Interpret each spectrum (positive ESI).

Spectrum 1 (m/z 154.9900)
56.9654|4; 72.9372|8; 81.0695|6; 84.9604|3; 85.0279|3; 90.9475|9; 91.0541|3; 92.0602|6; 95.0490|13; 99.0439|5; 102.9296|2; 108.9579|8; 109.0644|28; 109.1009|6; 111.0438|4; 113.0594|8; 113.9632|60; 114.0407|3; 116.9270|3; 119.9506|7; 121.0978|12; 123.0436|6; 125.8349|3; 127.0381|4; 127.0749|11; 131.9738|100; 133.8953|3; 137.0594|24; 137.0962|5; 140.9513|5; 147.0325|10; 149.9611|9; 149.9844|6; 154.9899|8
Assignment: Reads as inorganic or metal-containing ion. Confidence 0.80. Observed at 72 s.

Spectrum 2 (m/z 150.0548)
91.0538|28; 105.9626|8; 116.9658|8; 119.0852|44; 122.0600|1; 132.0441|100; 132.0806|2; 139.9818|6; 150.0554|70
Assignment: Losses from the precursor: H2O to 132.0441. By mass alone: 91.0538 C7H7+. Commonly read as 91.0538 (benzyl or tropylium), though other structures fit. Observed at 76 s.

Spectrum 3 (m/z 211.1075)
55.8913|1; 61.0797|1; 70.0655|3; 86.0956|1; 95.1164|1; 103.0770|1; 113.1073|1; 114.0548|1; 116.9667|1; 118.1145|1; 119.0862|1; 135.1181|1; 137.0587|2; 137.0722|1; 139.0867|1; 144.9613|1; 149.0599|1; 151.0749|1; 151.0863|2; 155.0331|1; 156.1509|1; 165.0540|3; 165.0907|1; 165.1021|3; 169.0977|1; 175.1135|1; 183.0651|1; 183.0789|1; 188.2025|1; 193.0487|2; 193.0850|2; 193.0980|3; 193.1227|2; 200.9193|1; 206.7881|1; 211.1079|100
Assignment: Ion formula probably C10H15N2O3+. Observed at 74 s.

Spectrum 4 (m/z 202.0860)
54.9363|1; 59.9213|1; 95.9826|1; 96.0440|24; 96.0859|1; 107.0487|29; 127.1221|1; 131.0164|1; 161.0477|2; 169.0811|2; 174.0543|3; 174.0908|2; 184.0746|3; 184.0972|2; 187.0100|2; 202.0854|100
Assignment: Ion formula probably C12H12NO2+. Confidence 0.83. Observed at 84 s.
Annotated peaks: 96.0440: C5H6NO+ (loss of C7H6O); 107.0487: C7H7O+ (loss of C5H5NO); 174.0543: C10H8NO2+ (loss of C2H4); 174.0908: C11H12NO+ (loss of CO); 184.0746: C12H10NO+ (loss of H2O); 202.0854: precursor
Structure candidates for C12H11NO2 [M+H]+, most likely first: 1-[(4-hydroxyphenyl)methyl]pyrrole-2-carbaldehyde, O=Cc1cccn1Cc1ccc(O)cc1: 0.10; 4-(pyridin-3-yloxymethyl)phenol, Oc1ccc(COc2cccnc2)cc1: 0.10; 1-[(4-hydroxyphenyl)methyl]pyridin-4-one, O=c1ccn(Cc2ccc(O)cc2)cc1: 0.03; not listed: 0.77

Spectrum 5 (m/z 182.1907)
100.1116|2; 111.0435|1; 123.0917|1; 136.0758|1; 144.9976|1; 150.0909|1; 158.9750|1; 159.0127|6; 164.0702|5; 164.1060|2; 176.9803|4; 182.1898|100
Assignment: Ion formula probably C12H24N+. Observed at 55 s.

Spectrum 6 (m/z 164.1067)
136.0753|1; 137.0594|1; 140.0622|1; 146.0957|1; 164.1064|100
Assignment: Likely formula C10H13NO ([M+H]+, ion C10H14NO+). Confidence 0.70. Observed at 59 s.
Annotated peaks: 136.0753: C8H10NO+ (loss of C2H4); 146.0957: C10H12N+ (loss of H2O); 164.1064: precursor
Structure candidates for C10H13NO [M+H]+, most likely first: Methcathinone, CNC(C)C(=O)c1ccccc1: 0.17; not listed: 0.83

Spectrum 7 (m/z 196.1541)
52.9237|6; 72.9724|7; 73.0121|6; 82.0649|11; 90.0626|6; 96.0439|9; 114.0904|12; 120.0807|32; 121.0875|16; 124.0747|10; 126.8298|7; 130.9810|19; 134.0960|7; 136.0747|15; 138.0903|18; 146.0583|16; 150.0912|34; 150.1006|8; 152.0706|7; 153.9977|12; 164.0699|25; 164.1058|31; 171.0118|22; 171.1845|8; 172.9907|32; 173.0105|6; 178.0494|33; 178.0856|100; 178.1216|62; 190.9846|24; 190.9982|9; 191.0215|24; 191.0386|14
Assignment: Not annotated. Observed at 61 s.

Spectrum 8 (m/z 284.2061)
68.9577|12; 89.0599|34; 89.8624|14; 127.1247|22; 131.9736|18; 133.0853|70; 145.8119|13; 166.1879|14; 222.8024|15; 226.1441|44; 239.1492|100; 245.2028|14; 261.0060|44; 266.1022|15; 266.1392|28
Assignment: Ion formula C12H30NO6+; adduct and structure open. A better scan would help confirm this. Observed at 59 s.

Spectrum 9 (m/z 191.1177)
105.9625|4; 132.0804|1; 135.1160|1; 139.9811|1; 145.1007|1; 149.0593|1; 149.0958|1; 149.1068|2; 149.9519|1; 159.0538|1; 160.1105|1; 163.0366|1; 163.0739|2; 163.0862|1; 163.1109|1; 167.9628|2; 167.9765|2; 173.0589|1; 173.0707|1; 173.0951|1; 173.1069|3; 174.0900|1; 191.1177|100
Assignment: Ion formula probably C11H15N2O+. The call may need more than this one scan. Observed at 61 s.

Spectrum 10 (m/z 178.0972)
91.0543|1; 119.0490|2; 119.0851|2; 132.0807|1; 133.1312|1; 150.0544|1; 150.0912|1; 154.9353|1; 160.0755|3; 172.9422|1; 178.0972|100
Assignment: Ion formula C9H12N3O+; adduct and structure open. A better scan would help confirm this. Observed at 64 s.

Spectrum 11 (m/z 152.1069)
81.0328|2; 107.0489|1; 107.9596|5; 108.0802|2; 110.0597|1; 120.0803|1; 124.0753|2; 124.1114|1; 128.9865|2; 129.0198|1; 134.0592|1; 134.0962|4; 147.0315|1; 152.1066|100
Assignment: Ion formula C9H14NO+; adduct and structure open. Confidence 1.00. Observed at 68 s.
Annotated peaks: 81.0328: C5H5O+ (loss of C4H9N); 107.0489: C7H7O+ (loss of C2H7N); 108.0802: C7H10N+ (loss of C2H4O); 110.0597: C6H8NO+ (loss of C3H6); 120.0803: C8H10N+ (loss of CH4O); 124.0753: C7H10NO+ (loss of C2H4); 124.1114: C8H14N+ (loss of CO); 134.0962: C9H12N+ (loss of H2O); 152.1066: precursor
Structure candidates for C9H15NO2 [M+H-H2O]+, most likely first: 2-(2,3,5,6,7,8-hexahydro-1H-pyrrolizin-1-yl)acetic acid, O=C(O)CC1CCN2CCCC12: 0.16; not listed: 0.84

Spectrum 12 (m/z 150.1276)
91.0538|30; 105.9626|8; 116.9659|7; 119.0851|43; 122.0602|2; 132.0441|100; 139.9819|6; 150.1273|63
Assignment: Ion formula C10H16N+; adduct and structure open. Observed at 77 s.

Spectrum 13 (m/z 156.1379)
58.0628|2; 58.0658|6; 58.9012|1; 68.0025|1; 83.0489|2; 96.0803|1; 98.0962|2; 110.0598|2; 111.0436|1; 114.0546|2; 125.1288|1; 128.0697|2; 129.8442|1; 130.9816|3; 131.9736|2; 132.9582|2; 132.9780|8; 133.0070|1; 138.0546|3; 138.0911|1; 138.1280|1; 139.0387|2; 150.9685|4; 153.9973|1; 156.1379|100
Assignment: Ion formula C9H18NO+; adduct and structure open. A better scan would help confirm this. Observed at 56 s.

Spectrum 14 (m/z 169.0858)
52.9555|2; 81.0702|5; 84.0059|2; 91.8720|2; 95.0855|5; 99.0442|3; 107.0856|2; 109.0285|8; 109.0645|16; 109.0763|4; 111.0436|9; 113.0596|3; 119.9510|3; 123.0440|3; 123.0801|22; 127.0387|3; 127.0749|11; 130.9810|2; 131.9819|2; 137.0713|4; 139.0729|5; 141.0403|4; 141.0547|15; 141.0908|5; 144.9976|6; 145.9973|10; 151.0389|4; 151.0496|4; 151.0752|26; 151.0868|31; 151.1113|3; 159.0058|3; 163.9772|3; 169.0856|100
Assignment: Ion formula C9H13O3+; adduct and structure open. Confidence 1.00. Observed at 49 s.
Annotated peaks: 81.0702: C6H9+ (loss of C3H4O3); 95.0855: C7H11+ (loss of C2H2O3); 99.0442: C5H7O2+ (loss of C4H6O); 107.0856: C8H11+ (loss of CH2O3); 109.0285: C6H5O2+ (loss of C3H8O); 109.0645: C7H9O+ (loss of C2H4O2); 111.0436: C6H7O2+ (loss of C3H6O); 113.0596: C6H9O2+ (loss of C3H4O); 123.0440: C7H7O2+ (loss of C2H6O); 123.0801: C8H11O+ (loss of CH2O2); 127.0387: C6H7O3+ (loss of C3H6); 127.0749: C7H11O2+ (loss of C2H2O); 141.0547: C7H9O3+ (loss of C2H4); 141.0908: C8H13O2+ (loss of CO); 151.0752: C9H11O2+ (loss of H2O); 169.0856: precursor

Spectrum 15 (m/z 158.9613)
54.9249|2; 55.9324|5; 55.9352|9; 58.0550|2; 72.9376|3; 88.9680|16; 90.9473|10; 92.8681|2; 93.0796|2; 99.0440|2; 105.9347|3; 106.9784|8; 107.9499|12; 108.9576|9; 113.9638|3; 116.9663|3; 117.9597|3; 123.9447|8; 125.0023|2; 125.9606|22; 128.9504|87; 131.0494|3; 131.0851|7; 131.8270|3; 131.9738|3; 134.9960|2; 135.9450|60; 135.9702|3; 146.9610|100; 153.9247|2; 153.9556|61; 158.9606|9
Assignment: Reads as inorganic or metal-containing ion. Confidence 0.80. Observed at 84 s.

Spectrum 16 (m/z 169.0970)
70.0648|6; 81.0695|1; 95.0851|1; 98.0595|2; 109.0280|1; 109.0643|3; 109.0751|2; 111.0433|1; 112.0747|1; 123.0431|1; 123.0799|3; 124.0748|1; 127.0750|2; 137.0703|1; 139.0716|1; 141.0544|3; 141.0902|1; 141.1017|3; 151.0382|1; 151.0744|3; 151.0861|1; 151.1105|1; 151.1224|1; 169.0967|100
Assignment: Likely formula C8H12N2O2 ([M+H]+, ion C8H13N2O2+). Confidence 0.85. Observed at 74 s.
Annotated peaks: 70.0648: C4H8N+ (loss of C4H5NO2); 81.0695: C6H9+ (loss of C2H4N2O2); 95.0851: C7H11+ (loss of CH2N2O2); 98.0595: C5H8NO+ (loss of C3H5NO); 109.0280: C6H5O2+ (loss of C2H8N2); 109.0643: C7H9O+ (loss of CH4N2O); 109.0751: C6H9N2+ (loss of C2H4O2); 111.0433: C6H7O2+ (loss of C2H6N2); 112.0747: C6H10NO+ (loss of C2H3NO); 123.0431: C7H7O2+ (loss of CH6N2); 124.0748: C7H10NO+ (loss of CH3NO); 127.0750: C7H11O2+ (loss of CH2N2); 137.0703: C7H9N2O+ (loss of CH4O); 141.1017: C7H13N2O+ (loss of CO); 151.0861: C8H11N2O+ (loss of H2O); 169.0967: precursor
Structure candidates for C8H12N2O2 [M+H]+, most likely first: Cyclo(-Ala-Pro), CC1N=C(O)C2CCCN2C1=O: 0.47; not listed: 0.53

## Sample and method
Source given for the study: environmental samples
MS platform: LTQ Orbitrap Elite
Run details: material: sea spray aerosol on filter
Title: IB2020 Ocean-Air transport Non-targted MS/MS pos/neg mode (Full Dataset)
